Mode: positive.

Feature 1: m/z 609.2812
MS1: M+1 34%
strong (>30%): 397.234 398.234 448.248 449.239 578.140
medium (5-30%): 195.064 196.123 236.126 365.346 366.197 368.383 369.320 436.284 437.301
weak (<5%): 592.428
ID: Tentatively Reserpine, COC(=O)C1C2CC3c4[nH]c5cc(OC)ccc5c4CCN3CC2CC(OC(=O)c2cc(OC)c(OC)c(OC)c2)C1OC (C33H40N2O9, [M+H]+). A better scan would help confirm this. Observed at 48.7 min. Collision energy 35.
Chance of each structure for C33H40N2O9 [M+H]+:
- 0.52 Reserpine, COC(=O)C1C2CC3c4[nH]c5cc(OC)ccc5c4CCN3CC2CC(OC(=O)c2cc(OC)c(OC)c(OC)c2)C1OC
- 0.16 Methoserpidine, COC(=O)C1C2CC3c4[nH]c5ccc(OC)cc5c4CCN3CC2CC(OC(=O)c2cc(OC)c(OC)c(OC)c2)C1OC
- 0.32 not listed
Peak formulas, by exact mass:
- 448.248: C28H34NO4+
- 436.284: C28H38NO3+
- 398.234: C24H32NO4+
- 195.064: C10H11O4+

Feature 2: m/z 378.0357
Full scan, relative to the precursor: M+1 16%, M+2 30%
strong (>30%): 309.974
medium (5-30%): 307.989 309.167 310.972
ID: Likely inorganic or metal-containing ion. Observed at 48.7 min. Collision energy 35.

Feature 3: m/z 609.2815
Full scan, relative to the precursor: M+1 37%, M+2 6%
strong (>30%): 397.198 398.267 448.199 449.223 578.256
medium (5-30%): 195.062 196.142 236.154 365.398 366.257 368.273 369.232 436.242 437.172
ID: Tentatively Reserpine, COC(=O)C1C2CC3c4[nH]c5cc(OC)ccc5c4CCN3CC2CC(OC(=O)c2cc(OC)c(OC)c(OC)c2)C1OC (C33H40N2O9, [M+H]+). Observed at 48.7 min. Collision energy 35.
Chance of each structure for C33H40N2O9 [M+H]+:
- 0.56 Reserpine, COC(=O)C1C2CC3c4[nH]c5cc(OC)ccc5c4CCN3CC2CC(OC(=O)c2cc(OC)c(OC)c(OC)c2)C1OC
- 0.44 not listed
Peak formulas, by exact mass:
- 449.223: C30H29N2O2+
- 448.199: C23H30NO8+
- 437.172: C24H25N2O6+
- 398.267: C25H36NO3+
- 369.232: C26H29N2+
- 195.062: C5H11N2O6+

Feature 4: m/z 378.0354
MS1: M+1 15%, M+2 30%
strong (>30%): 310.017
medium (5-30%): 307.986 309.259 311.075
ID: Likely inorganic or metal-containing ion. A better scan would help confirm this. Observed at 48.7 min. Collision energy 35.

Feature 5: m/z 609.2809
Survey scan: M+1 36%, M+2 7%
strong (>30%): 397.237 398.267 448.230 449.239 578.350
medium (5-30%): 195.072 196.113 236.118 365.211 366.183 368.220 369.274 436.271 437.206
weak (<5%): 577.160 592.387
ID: Tentatively Reserpine, COC(=O)C1C2CC3c4[nH]c5cc(OC)ccc5c4CCN3CC2CC(OC(=O)c2cc(OC)c(OC)c(OC)c2)C1OC (C33H40N2O9, [M+H]+). A better scan would help confirm this. Observed at 48.7 min. Collision energy 35.
Chance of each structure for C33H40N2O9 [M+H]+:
- 0.52 Reserpine, COC(=O)C1C2CC3c4[nH]c5cc(OC)ccc5c4CCN3CC2CC(OC(=O)c2cc(OC)c(OC)c(OC)c2)C1OC
- 0.17 Methoserpidine, COC(=O)C1C2CC3c4[nH]c5ccc(OC)cc5c4CCN3CC2CC(OC(=O)c2cc(OC)c(OC)c(OC)c2)C1OC
- 0.31 not listed
Peak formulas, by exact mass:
- 437.206: C25H29N2O5+
- 398.267: C25H36NO3+
- 397.237: C25H33O4+
- 368.220: C23H30NO3+
- 366.183: C26H24NO+
- 196.113: C14H14N+

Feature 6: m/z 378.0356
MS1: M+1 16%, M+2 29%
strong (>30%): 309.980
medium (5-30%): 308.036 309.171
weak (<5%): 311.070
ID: Likely inorganic or metal-containing ion. A better scan would help confirm this. Observed at 48.8 min. Collision energy 35.

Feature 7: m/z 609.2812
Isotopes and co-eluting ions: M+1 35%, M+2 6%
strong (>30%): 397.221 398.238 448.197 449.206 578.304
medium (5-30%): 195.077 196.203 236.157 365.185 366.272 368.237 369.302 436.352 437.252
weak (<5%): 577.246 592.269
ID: Tentative composition C33H41N2O9+. A better scan would help confirm this. Observed at 48.8 min. Collision energy 35.
Peak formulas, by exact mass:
- 449.206: C26H29N2O5+
- 448.197: C23H30NO8+
- 368.237: C27H30N+
- 365.185: C22H25N2O3+
- 195.077: C9H11N2O3+

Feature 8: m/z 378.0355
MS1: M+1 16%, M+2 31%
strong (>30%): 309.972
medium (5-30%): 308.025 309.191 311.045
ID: Likely inorganic or metal-containing ion. Observed at 48.8 min. Collision energy 35.

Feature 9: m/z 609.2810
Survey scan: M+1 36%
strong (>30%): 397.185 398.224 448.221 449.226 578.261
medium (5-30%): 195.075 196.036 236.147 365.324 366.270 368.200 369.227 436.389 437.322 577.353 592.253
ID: Tentatively Reserpine, COC(=O)C1C2CC3c4[nH]c5cc(OC)ccc5c4CCN3CC2CC(OC(=O)c2cc(OC)c(OC)c(OC)c2)C1OC (C33H40N2O9, [M+H]+). A better scan would help confirm this. Observed at 48.8 min. Collision energy 35.
Chance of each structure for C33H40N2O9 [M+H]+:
- 0.52 Reserpine, COC(=O)C1C2CC3c4[nH]c5cc(OC)ccc5c4CCN3CC2CC(OC(=O)c2cc(OC)c(OC)c(OC)c2)C1OC
- 0.17 Methoserpidine, COC(=O)C1C2CC3c4[nH]c5ccc(OC)cc5c4CCN3CC2CC(OC(=O)c2cc(OC)c(OC)c(OC)c2)C1OC
- 0.31 not listed
Peak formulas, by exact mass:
- 592.253: C33H38NO9+
- 397.185: C20H29O8+
- 369.227: C20H33O6+
- 368.200: C26H26NO+
- 236.147: C10H22NO5+
- 195.075: C9H11N2O3+

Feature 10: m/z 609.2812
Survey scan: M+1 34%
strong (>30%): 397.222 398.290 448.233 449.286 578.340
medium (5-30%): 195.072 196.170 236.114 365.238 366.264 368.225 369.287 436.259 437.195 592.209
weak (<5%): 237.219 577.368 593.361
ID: Composition C33H41N2O9+; not identified further. A better scan would help confirm this. Observed at 48.8 min. Collision energy 35.

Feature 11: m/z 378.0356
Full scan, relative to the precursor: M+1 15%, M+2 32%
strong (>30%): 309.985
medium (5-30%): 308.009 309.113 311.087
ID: Likely inorganic or metal-containing ion. A better scan would help confirm this. Observed at 48.8 min. Collision energy 35.

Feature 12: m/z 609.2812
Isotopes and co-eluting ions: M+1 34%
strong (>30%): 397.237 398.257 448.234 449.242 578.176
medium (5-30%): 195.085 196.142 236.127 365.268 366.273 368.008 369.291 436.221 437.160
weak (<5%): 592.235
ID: Tentatively Reserpine, COC(=O)C1C2CC3c4[nH]c5cc(OC)ccc5c4CCN3CC2CC(OC(=O)c2cc(OC)c(OC)c(OC)c2)C1OC (C33H40N2O9, [M+H]+). A better scan would help confirm this. Observed at 48.9 min. Collision energy 35.
Chance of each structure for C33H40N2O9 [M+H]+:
- 0.52 Reserpine, COC(=O)C1C2CC3c4[nH]c5cc(OC)ccc5c4CCN3CC2CC(OC(=O)c2cc(OC)c(OC)c(OC)c2)C1OC
- 0.16 Methoserpidine, COC(=O)C1C2CC3c4[nH]c5ccc(OC)cc5c4CCN3CC2CC(OC(=O)c2cc(OC)c(OC)c(OC)c2)C1OC
- 0.32 not listed
Peak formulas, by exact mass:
- 449.242: C27H33N2O4+
- 448.234: C24H34NO7+
- 437.160: C25H25O7+
- 236.127: C13H18NO3+
- 195.085: C7H15O6+

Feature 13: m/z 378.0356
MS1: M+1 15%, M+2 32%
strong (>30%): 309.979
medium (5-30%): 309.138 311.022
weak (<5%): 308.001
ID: Likely inorganic or metal-containing ion. A better scan would help confirm this. Observed at 48.9 min. Collision energy 35.

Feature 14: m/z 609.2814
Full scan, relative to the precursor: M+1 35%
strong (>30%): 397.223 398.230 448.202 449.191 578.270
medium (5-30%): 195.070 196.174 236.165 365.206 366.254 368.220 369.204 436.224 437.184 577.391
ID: Tentatively Reserpine, COC(=O)C1C2CC3c4[nH]c5cc(OC)ccc5c4CCN3CC2CC(OC(=O)c2cc(OC)c(OC)c(OC)c2)C1OC (C33H40N2O9, [M+H]+). A better scan would help confirm this. Observed at 48.9 min. Collision energy 35.
Chance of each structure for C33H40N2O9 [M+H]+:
- 0.52 Reserpine, COC(=O)C1C2CC3c4[nH]c5cc(OC)ccc5c4CCN3CC2CC(OC(=O)c2cc(OC)c(OC)c(OC)c2)C1OC
- 0.15 Methoserpidine, COC(=O)C1C2CC3c4[nH]c5ccc(OC)cc5c4CCN3CC2CC(OC(=O)c2cc(OC)c(OC)c(OC)c2)C1OC
- 0.33 not listed
Peak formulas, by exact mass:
- 449.191: C22H29N2O8+
- 397.223: C21H33O7+
- 368.220: C23H30NO3+
- 365.206: C19H29N2O5+
- 236.165: C14H22NO2+

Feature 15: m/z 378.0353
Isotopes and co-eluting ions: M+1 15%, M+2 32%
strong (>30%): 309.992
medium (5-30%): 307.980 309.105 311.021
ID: Likely inorganic or metal-containing ion. A better scan would help confirm this. Observed at 48.9 min. Collision energy 35.

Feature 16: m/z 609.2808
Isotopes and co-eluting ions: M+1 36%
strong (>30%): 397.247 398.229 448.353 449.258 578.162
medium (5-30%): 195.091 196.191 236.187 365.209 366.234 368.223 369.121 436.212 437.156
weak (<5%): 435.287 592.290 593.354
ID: Tentatively Reserpine, COC(=O)C1C2CC3c4[nH]c5cc(OC)ccc5c4CCN3CC2CC(OC(=O)c2cc(OC)c(OC)c(OC)c2)C1OC (C33H40N2O9, [M+H]+). A better scan would help confirm this. Observed at 48.9 min. Collision energy 35.
Chance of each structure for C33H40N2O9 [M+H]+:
- 0.52 Reserpine, COC(=O)C1C2CC3c4[nH]c5cc(OC)ccc5c4CCN3CC2CC(OC(=O)c2cc(OC)c(OC)c(OC)c2)C1OC
- 0.07 Methoserpidine, COC(=O)C1C2CC3c4[nH]c5ccc(OC)cc5c4CCN3CC2CC(OC(=O)c2cc(OC)c(OC)c(OC)c2)C1OC
- 0.41 not listed
Peak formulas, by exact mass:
- 436.212: C26H30NO5+
- 368.223: C23H30NO3+
- 236.187: C11H26NO4+
- 195.091: C13H11N2+

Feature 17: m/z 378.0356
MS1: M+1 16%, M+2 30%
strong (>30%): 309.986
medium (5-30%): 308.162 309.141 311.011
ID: Likely inorganic or metal-containing ion. A better scan would help confirm this. Observed at 48.9 min. Collision energy 35.

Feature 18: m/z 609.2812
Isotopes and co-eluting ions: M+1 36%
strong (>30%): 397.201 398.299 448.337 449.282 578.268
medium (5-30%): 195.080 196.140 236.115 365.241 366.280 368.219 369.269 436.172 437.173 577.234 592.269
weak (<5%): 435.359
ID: Tentatively Reserpine, COC(=O)C1C2CC3c4[nH]c5cc(OC)ccc5c4CCN3CC2CC(OC(=O)c2cc(OC)c(OC)c(OC)c2)C1OC (C33H40N2O9, [M+H]+). A better scan would help confirm this. Observed at 49.0 min. Collision energy 35.
Chance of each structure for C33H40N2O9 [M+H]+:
- 0.52 Reserpine, COC(=O)C1C2CC3c4[nH]c5cc(OC)ccc5c4CCN3CC2CC(OC(=O)c2cc(OC)c(OC)c(OC)c2)C1OC
- 0.07 Methoserpidine, COC(=O)C1C2CC3c4[nH]c5ccc(OC)cc5c4CCN3CC2CC(OC(=O)c2cc(OC)c(OC)c(OC)c2)C1OC
- 0.41 not listed
Peak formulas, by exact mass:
- 449.282: C28H37N2O3+
- 437.173: C24H25N2O6+
- 397.201: C24H29O5+
- 366.280: C25H36NO+
- 365.241: C20H33N2O4+
- 195.080: C14H11O+

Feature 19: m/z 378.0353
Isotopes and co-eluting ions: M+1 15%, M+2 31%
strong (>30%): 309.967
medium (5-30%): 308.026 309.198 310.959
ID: Likely inorganic or metal-containing ion. Observed at 49.0 min. Collision energy 35.

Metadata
Listed for the study as a whole: Jatropha curcas, blank sample
Mass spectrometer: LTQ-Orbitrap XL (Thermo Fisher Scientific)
This injection: tissue: fruit; organism: Jatropha curcas; isolate: KDRI2022_SE15_JC0003; dev stage: stage 3
Title: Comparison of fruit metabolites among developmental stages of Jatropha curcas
